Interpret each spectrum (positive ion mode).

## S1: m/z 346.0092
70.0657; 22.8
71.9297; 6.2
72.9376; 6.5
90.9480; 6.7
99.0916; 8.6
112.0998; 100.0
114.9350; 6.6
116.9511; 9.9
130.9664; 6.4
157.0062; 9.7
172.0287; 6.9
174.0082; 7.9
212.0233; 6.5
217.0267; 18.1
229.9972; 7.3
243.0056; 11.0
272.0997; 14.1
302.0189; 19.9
Mass differences fit CO2 to 302.0189. Small ions: 99.0916 C5H11N2+. Eluted at 5.5 min.

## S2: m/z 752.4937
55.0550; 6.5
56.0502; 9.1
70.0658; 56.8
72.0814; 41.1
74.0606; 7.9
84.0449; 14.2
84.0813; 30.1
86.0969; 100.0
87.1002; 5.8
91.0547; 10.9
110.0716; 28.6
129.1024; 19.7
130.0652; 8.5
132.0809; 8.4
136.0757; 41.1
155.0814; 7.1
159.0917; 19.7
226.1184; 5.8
Small ions: 110.0716 C5H8N3+, 91.0547 C7H7+, 86.0969 C5H12N+, 84.0813 C5H10N+, 84.0449 C4H6NO+. Commonly read as 110.0716 (histidine immonium), 86.0969 (leucine or isoleucine immonium), 84.0813 (lysine or pipecolate immonium), though other structures fit. Eluted at 5.5 min.

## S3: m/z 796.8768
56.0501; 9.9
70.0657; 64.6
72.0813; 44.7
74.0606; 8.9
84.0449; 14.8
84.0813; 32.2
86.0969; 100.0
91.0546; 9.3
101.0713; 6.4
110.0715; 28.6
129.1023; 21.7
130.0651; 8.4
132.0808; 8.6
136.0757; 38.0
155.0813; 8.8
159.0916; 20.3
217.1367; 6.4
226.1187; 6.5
Small ions: 110.0715 C5H8N3+, 101.0713 C4H9N2O+, 91.0546 C7H7+, 86.0969 C5H12N+, 84.0813 C5H10N+, 84.0449 C4H6NO+, 74.0606 C3H8NO+, 72.0813 C4H10N+, 70.0657 C4H8N+. Commonly read as 110.0715 (histidine immonium), 86.0969 (leucine or isoleucine immonium), 84.0813 (lysine or pipecolate immonium), though other structures fit. Eluted at 5.5 min.

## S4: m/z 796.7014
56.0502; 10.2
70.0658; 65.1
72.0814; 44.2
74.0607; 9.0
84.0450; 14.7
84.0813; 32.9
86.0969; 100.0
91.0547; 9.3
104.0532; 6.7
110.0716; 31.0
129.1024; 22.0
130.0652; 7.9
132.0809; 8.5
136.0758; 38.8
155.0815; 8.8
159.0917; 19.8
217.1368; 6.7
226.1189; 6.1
Small ions: 110.0716 C5H8N3+, 91.0547 C7H7+, 86.0969 C5H12N+, 84.0813 C5H10N+, 84.0450 C4H6NO+. Commonly read as 110.0716 (histidine immonium), 86.0969 (leucine or isoleucine immonium), 84.0813 (lysine or pipecolate immonium), though other structures fit. Eluted at 5.5 min.

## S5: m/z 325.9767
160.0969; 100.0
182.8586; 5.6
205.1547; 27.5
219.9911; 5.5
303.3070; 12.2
Tentative composition C10H10ClKN3O3S+. This ion alone may not settle the call. Some main peaks are unassigned, so the spectrum may be mixed. Eluted at 5.6 min.

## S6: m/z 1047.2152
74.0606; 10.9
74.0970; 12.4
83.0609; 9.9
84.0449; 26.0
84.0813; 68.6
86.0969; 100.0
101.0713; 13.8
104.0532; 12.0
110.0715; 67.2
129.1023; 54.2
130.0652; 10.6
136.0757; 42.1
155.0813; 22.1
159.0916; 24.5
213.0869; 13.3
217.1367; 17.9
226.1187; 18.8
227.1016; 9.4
Small ions: 110.0715 C5H8N3+, 101.0713 C4H9N2O+, 86.0969 C5H12N+, 84.0813 C5H10N+, 84.0449 C4H6NO+, 83.0609 C4H7N2+, 74.0970 C4H12N+. Commonly read as 110.0715 (histidine immonium), 86.0969 (leucine or isoleucine immonium), 84.0813 (lysine or pipecolate immonium), though other structures fit. Eluted at 5.6 min.

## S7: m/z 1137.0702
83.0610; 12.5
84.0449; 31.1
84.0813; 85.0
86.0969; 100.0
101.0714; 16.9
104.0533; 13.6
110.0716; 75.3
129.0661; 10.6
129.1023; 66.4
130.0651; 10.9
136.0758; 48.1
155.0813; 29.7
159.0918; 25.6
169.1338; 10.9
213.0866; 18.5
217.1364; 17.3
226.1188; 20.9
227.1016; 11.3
Small ions: 169.1338 C9H17N2O+, 129.0661 C5H9N2O2+, 110.0716 C5H8N3+, 101.0714 C4H9N2O+, 86.0969 C5H12N+, 84.0813 C5H10N+, 84.0449 C4H6NO+, 83.0610 C4H7N2+. Commonly read as 110.0716 (histidine immonium), 86.0969 (leucine or isoleucine immonium), 84.0813 (lysine or pipecolate immonium), though other structures fit. Eluted at 5.6 min.

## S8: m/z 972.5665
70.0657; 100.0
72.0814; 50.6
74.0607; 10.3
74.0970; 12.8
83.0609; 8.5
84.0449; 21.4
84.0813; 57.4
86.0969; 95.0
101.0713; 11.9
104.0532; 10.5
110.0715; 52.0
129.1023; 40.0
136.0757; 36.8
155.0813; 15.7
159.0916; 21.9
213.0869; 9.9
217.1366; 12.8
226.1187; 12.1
Small ions: 110.0715 C5H8N3+, 101.0713 C4H9N2O+, 86.0969 C5H12N+, 84.0813 C5H10N+, 84.0449 C4H6NO+, 83.0609 C4H7N2+, 74.0970 C4H12N+. Commonly read as 110.0715 (histidine immonium), 86.0969 (leucine or isoleucine immonium), 84.0813 (lysine or pipecolate immonium), though other structures fit. Eluted at 5.6 min.

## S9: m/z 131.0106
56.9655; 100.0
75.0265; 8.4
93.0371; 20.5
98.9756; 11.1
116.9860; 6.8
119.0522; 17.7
Tentative composition C3H8KO3+. This ion alone may not settle the call. Some main peaks are unassigned, so the spectrum may be mixed. Eluted at 5.6 min.

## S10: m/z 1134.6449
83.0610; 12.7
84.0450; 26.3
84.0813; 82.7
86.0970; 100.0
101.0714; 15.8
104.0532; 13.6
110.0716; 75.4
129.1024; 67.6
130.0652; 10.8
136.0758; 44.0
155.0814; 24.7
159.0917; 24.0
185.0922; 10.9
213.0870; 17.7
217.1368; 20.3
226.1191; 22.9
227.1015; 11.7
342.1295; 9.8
Small ions: 110.0716 C5H8N3+, 101.0714 C4H9N2O+, 86.0970 C5H12N+, 84.0813 C5H10N+, 84.0450 C4H6NO+, 83.0610 C4H7N2+. Commonly read as 110.0716 (histidine immonium), 86.0970 (leucine or isoleucine immonium), 84.0813 (lysine or pipecolate immonium), though other structures fit. Eluted at 5.7 min.

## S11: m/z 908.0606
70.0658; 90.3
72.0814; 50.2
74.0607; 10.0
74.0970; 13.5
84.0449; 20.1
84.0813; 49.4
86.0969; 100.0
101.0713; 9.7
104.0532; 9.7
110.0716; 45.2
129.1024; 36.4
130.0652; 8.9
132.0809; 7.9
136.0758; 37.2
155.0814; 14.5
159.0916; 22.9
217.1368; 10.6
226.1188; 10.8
Small ions: 110.0716 C5H8N3+, 101.0713 C4H9N2O+, 86.0969 C5H12N+, 84.0813 C5H10N+, 84.0449 C4H6NO+, 74.0970 C4H12N+. Commonly read as 110.0716 (histidine immonium), 86.0969 (leucine or isoleucine immonium), 84.0813 (lysine or pipecolate immonium), though other structures fit. Eluted at 5.7 min.

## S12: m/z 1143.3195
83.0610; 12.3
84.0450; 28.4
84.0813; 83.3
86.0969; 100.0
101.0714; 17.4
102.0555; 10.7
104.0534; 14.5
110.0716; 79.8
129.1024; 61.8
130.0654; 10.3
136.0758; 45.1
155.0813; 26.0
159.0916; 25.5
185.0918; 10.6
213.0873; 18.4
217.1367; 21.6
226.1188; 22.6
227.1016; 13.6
Small ions: 110.0716 C5H8N3+, 102.0555 C4H8NO2+, 101.0714 C4H9N2O+, 86.0969 C5H12N+, 84.0813 C5H10N+, 84.0450 C4H6NO+. Commonly read as 110.0716 (histidine immonium), 86.0969 (leucine or isoleucine immonium), 84.0813 (lysine or pipecolate immonium), though other structures fit. Eluted at 5.8 min.

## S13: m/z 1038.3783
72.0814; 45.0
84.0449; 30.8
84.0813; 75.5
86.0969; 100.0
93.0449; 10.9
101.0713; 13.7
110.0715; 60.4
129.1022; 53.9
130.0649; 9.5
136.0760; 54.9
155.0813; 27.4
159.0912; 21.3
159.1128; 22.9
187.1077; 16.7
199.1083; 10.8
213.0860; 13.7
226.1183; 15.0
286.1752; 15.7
Small ions: 159.1128 C7H15N2O2+, 110.0715 C5H8N3+, 101.0713 C4H9N2O+, 93.0449 C5H5N2+, 86.0969 C5H12N+, 84.0813 C5H10N+, 84.0449 C4H6NO+. Commonly read as 110.0715 (histidine immonium), 86.0969 (leucine or isoleucine immonium), 84.0813 (lysine or pipecolate immonium), though other structures fit. Eluted at 5.8 min.

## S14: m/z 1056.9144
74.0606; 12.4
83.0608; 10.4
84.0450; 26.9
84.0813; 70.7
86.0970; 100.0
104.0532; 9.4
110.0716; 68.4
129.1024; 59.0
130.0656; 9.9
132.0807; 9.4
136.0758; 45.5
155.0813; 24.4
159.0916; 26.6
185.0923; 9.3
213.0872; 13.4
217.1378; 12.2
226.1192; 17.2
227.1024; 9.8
Small ions: 110.0716 C5H8N3+, 86.0970 C5H12N+, 84.0813 C5H10N+, 84.0450 C4H6NO+, 83.0608 C4H7N2+, 74.0606 C3H8NO+. Commonly read as 110.0716 (histidine immonium), 86.0970 (leucine or isoleucine immonium), 84.0813 (lysine or pipecolate immonium), though other structures fit. Eluted at 5.8 min.

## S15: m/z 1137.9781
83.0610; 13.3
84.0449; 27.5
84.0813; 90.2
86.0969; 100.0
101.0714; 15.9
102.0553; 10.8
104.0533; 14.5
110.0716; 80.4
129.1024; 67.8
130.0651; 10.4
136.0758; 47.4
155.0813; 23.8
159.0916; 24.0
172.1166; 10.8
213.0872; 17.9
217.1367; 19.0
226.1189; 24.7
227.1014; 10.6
Small ions: 110.0716 C5H8N3+, 102.0553 C4H8NO2+, 101.0714 C4H9N2O+, 86.0969 C5H12N+, 84.0813 C5H10N+, 84.0449 C4H6NO+, 83.0610 C4H7N2+. Commonly read as 110.0716 (histidine immonium), 86.0969 (leucine or isoleucine immonium), 84.0813 (lysine or pipecolate immonium), though other structures fit. Eluted at 5.9 min.

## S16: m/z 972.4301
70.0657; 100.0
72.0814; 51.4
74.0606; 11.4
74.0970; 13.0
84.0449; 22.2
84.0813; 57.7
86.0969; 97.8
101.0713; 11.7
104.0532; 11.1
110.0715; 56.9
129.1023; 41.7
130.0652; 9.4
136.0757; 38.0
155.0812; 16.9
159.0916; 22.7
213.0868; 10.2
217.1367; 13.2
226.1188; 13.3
Small ions: 110.0715 C5H8N3+, 101.0713 C4H9N2O+, 86.0969 C5H12N+, 84.0813 C5H10N+, 84.0449 C4H6NO+, 74.0970 C4H12N+, 74.0606 C3H8NO+, 72.0814 C4H10N+. Commonly read as 110.0715 (histidine immonium), 86.0969 (leucine or isoleucine immonium), 84.0813 (lysine or pipecolate immonium), though other structures fit. Eluted at 5.9 min.

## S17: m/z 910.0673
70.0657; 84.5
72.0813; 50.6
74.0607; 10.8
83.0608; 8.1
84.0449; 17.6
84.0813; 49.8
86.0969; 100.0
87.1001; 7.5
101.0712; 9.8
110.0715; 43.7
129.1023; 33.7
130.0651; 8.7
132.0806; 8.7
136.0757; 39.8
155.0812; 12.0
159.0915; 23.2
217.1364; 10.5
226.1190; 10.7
Small ions: 110.0715 C5H8N3+, 101.0712 C4H9N2O+, 86.0969 C5H12N+, 84.0813 C5H10N+, 84.0449 C4H6NO+, 83.0608 C4H7N2+, 72.0813 C4H10N+, 70.0657 C4H8N+. Commonly read as 110.0715 (histidine immonium), 86.0969 (leucine or isoleucine immonium), 84.0813 (lysine or pipecolate immonium), though other structures fit. Eluted at 6.0 min.

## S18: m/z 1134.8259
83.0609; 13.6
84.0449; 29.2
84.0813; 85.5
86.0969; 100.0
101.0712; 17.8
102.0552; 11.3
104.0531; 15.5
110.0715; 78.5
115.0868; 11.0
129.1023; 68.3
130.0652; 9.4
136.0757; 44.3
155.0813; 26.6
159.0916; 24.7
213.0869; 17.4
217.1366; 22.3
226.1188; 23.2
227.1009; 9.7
Small ions: 115.0868 C5H11N2O+, 110.0715 C5H8N3+, 102.0552 C4H8NO2+, 101.0712 C4H9N2O+, 86.0969 C5H12N+, 84.0813 C5H10N+, 84.0449 C4H6NO+, 83.0609 C4H7N2+. Commonly read as 110.0715 (histidine immonium), 86.0969 (leucine or isoleucine immonium), 84.0813 (lysine or pipecolate immonium), though other structures fit. Eluted at 6.0 min.

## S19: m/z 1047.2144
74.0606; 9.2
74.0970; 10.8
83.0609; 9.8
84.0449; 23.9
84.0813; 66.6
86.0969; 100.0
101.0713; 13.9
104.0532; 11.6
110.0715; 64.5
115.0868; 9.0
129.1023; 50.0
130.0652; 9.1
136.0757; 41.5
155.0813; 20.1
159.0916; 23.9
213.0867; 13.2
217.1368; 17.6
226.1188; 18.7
Small ions: 115.0868 C5H11N2O+, 110.0715 C5H8N3+, 101.0713 C4H9N2O+, 86.0969 C5H12N+, 84.0813 C5H10N+, 84.0449 C4H6NO+, 83.0609 C4H7N2+. Commonly read as 110.0715 (histidine immonium), 86.0969 (leucine or isoleucine immonium), 84.0813 (lysine or pipecolate immonium), though other structures fit. Eluted at 6.0 min.

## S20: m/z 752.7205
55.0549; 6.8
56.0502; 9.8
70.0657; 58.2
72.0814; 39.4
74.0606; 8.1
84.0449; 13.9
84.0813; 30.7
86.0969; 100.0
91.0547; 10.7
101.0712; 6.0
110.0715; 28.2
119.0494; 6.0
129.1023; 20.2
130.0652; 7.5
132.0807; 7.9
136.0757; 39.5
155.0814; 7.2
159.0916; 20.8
Small ions: 110.0715 C5H8N3+, 101.0712 C4H9N2O+, 91.0547 C7H7+, 86.0969 C5H12N+, 84.0813 C5H10N+, 84.0449 C4H6NO+, 74.0606 C3H8NO+, 72.0814 C4H10N+. Commonly read as 110.0715 (histidine immonium), 86.0969 (leucine or isoleucine immonium), 84.0813 (lysine or pipecolate immonium), though other structures fit. Eluted at 6.1 min.

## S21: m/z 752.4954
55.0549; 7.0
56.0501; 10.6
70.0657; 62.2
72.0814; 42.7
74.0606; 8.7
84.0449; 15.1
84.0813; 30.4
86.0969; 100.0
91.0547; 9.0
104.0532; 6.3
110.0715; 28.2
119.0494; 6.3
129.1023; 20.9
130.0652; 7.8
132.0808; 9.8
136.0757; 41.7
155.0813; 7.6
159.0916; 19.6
Small ions: 110.0715 C5H8N3+, 91.0547 C7H7+, 86.0969 C5H12N+, 84.0813 C5H10N+, 84.0449 C4H6NO+, 74.0606 C3H8NO+, 72.0814 C4H10N+, 70.0657 C4H8N+. Commonly read as 110.0715 (histidine immonium), 86.0969 (leucine or isoleucine immonium), 84.0813 (lysine or pipecolate immonium), though other structures fit. Eluted at 6.2 min.

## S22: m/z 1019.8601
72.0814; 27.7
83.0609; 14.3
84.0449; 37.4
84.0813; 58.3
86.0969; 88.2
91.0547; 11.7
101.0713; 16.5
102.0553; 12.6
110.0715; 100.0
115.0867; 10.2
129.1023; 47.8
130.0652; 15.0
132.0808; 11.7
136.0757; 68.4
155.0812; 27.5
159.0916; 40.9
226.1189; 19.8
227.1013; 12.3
Small ions: 115.0867 C5H11N2O+, 110.0715 C5H8N3+, 102.0553 C4H8NO2+, 101.0713 C4H9N2O+, 91.0547 C7H7+, 86.0969 C5H12N+, 84.0813 C5H10N+, 84.0449 C4H6NO+, 83.0609 C4H7N2+, 72.0814 C4H10N+. Commonly read as 110.0715 (histidine immonium), 86.0969 (leucine or isoleucine immonium), 84.0813 (lysine or pipecolate immonium), though other structures fit. Eluted at 6.2 min.

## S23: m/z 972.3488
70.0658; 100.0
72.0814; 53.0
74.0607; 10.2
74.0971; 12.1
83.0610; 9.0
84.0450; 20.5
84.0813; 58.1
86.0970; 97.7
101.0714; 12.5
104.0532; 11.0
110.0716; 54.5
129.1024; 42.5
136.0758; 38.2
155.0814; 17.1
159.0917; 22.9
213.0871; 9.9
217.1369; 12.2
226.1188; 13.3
Small ions: 110.0716 C5H8N3+, 101.0714 C4H9N2O+, 86.0970 C5H12N+, 84.0813 C5H10N+, 84.0450 C4H6NO+. Commonly read as 110.0716 (histidine immonium), 86.0970 (leucine or isoleucine immonium), 84.0813 (lysine or pipecolate immonium), though other structures fit. Eluted at 6.2 min.

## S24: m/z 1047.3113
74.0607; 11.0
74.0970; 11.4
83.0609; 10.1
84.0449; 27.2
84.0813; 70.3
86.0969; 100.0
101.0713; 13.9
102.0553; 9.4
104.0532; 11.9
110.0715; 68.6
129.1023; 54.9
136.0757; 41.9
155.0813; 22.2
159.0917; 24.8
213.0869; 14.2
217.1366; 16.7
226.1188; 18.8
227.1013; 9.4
Small ions: 110.0715 C5H8N3+, 102.0553 C4H8NO2+, 101.0713 C4H9N2O+, 86.0969 C5H12N+, 84.0813 C5H10N+, 84.0449 C4H6NO+, 83.0609 C4H7N2+, 74.0970 C4H12N+. Commonly read as 110.0715 (histidine immonium), 86.0969 (leucine or isoleucine immonium), 84.0813 (lysine or pipecolate immonium), though other structures fit. Eluted at 6.4 min.

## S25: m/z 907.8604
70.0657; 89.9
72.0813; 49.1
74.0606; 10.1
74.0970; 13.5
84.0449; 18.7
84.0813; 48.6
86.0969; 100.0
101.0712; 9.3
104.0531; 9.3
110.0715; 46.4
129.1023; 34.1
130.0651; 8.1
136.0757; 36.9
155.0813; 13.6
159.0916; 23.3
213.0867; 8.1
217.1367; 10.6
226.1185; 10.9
Small ions: 110.0715 C5H8N3+, 101.0712 C4H9N2O+, 86.0969 C5H12N+, 84.0813 C5H10N+, 84.0449 C4H6NO+, 74.0970 C4H12N+, 74.0606 C3H8NO+, 72.0813 C4H10N+, 70.0657 C4H8N+. Commonly read as 110.0715 (histidine immonium), 86.0969 (leucine or isoleucine immonium), 84.0813 (lysine or pipecolate immonium), though other structures fit. Eluted at 6.5 min.

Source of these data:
MS platform: Q Exactive HF
Preparation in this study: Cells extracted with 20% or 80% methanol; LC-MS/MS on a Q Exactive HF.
Run details: run type: pooled QC
Data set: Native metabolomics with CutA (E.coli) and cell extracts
